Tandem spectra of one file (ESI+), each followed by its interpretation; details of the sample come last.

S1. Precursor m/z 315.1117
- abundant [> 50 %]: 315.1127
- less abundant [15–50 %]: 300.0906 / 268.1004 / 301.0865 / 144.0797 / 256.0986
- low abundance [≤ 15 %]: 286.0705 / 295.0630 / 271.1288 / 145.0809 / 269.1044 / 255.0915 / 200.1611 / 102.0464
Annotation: Best ion formula, uncertain: C20H15N2O2+. Retention time: 5.1 min.

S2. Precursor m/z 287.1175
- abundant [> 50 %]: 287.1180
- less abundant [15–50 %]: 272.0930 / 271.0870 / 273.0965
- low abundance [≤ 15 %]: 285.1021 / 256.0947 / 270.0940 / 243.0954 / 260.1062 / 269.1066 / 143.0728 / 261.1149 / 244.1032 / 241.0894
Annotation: Best ion formula, uncertain: C19H15N2O+. Retention time: 5.5 min.

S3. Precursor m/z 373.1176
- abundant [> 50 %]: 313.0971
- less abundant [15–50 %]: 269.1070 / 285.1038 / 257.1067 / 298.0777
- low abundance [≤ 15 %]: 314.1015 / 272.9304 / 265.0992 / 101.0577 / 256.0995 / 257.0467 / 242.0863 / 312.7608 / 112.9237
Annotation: Best ion formula, uncertain: C22H17N2O4+. Confidence 0.59. Retention time: 6.8 min.
Ranked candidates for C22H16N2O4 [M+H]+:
- dimethyl 2,2'-biquinoline-4,4'-dicarboxylate, COC(=O)c1cc(-c2cc(C(=O)OC)c3ccccc3n2)nc2ccccc12: 0.20
- not listed: 0.80

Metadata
Organism: Psychotria hoffmannseggiana
MS platform: impact
Study design: Leaf extracts of several Rubiaceae species (Psychotria, Palicourea, Coussarea) were profiled by LC-MS for metabolite comparison across species. Samples were run at different dilutions with several biological replicates per species.
Preparation in this study: Plant extracts analysed at 10x, 20x or 100x dilution by LC-MS/MS on a Bruker impact QTOF.
Dose: 100x dilution
Material: plant extract
Study: Psychotria Plant Extracts
